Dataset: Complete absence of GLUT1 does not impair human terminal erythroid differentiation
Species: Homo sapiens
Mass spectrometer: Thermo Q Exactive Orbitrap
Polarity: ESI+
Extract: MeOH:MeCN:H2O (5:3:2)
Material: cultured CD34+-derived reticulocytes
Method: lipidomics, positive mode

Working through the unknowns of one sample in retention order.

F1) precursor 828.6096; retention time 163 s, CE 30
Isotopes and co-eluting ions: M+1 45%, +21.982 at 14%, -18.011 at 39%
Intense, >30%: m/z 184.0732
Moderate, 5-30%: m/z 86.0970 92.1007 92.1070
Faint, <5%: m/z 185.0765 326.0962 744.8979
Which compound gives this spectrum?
Likely the lipid PC 38:3;O (C46H86NO9P, [M+H]+). This scan alone may not settle the call.
Fragment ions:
  86.0970: C5H12N+
  184.0732: C5H15NO4P+

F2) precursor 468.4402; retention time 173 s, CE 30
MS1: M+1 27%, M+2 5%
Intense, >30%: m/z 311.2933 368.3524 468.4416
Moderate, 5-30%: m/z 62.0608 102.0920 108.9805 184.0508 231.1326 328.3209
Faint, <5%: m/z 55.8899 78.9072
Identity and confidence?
[M+H]+ of C29H57NO3; a weak lead is CCCCCCCCCCCCCCCCCC(=O)OCCN1C(C)(C)CC(O)CC1(C)C or something close to it. Class: Fatty Acyls.
Candidates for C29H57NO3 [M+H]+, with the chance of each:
  CCCCCCCCCCCCCCCCCC(=O)OCCN1C(C)(C)CC(O)CC1(C)C 70%
  not listed 30%
Fragment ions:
  62.0608: C2H8NO+
  102.0920: C5H12NO+
  368.3524: C23H46NO2+
  468.4416: C29H58NO3+ (precursor)

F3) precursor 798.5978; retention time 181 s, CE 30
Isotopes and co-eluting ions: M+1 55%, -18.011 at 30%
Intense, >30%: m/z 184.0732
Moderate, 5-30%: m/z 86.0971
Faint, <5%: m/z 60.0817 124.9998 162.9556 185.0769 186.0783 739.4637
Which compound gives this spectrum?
Ion formula probably C45H85NO8P+. Class: Glycerophospholipids.
Fragment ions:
  86.0971: C5H12N+
  184.0732: C5H15NO4P+

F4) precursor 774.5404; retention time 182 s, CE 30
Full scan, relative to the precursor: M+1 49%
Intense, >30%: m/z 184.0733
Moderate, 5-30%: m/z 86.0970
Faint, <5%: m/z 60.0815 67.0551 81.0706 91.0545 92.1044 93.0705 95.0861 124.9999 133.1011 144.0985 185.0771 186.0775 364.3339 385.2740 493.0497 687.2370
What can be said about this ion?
The ion is C45H77NO7P+. Class: Glycerophospholipids. This scan alone may not settle the call.
Fragment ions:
  86.0970: C5H12N+
  184.0733: C5H15NO4P+
  385.2740: C25H37O3+

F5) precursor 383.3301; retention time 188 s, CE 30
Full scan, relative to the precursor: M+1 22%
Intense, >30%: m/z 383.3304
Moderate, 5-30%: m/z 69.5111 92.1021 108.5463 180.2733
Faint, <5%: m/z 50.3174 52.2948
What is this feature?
Ion formula probably C27H43O+. This scan alone may not settle the call.

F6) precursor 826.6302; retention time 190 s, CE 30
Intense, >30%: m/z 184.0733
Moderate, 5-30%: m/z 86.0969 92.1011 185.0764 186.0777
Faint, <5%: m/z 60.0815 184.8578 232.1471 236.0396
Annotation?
Ion formula probably C47H89NO8P+. The spectrum may be mixed.
Fragment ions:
  60.0815: C3H10N+
  86.0969: C5H12N+
  184.0733: C5H15NO4P+

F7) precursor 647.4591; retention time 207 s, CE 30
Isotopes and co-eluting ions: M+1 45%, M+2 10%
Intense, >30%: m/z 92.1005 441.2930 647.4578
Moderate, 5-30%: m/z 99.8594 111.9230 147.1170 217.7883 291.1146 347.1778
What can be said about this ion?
[M+H]+ of C42H63O3P, probably Irgafos 168, CC(C)(C)c1ccc(OP(Oc2ccc(C(C)(C)C)cc2C(C)(C)C)Oc2ccc(C(C)(C)C)cc2C(C)(C)C)c(C(C)(C)C)c1.
Fragment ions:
  147.1170: C11H15+
  291.1146: C16H20O3P+
  347.1778: C20H28O3P+
  647.4578: C42H64O3P+ (precursor)

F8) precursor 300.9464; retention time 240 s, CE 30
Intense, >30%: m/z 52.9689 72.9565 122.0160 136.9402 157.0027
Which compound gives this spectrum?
Likely inorganic or metal-containing ion. The spectrum may be mixed.

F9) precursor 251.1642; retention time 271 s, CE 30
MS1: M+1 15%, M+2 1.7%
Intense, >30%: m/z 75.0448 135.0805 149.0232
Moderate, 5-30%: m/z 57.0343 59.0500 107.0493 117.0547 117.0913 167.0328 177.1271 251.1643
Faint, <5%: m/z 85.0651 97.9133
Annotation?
The ion is C15H23O3+. Possibly formed in the source.
Fragment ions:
  57.0343: C3H5O+
  59.0500: C3H7O+
  75.0448: C3H7O2+
  85.0651: C5H9O+
  107.0493: C7H7O+
  117.0547: C5H9O3+
  117.0913: C6H13O2+
  135.0805: C9H11O+
  177.1271: C12H17O+ (loss of C3H6O2)
  251.1643: C15H23O3+ (precursor)

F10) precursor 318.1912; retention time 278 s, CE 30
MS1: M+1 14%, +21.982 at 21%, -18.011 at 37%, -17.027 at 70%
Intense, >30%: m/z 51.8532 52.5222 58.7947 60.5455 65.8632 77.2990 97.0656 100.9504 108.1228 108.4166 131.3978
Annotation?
Ion formula probably C15H28NO6+. Some main peaks are unassigned, so the spectrum may be mixed.

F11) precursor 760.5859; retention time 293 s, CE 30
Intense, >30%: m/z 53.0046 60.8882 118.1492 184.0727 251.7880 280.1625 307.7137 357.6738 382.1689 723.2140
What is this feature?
Ion formula probably C42H83NO8P+. Some main peaks are unassigned, so the spectrum may be mixed. The spectrum may be mixed.
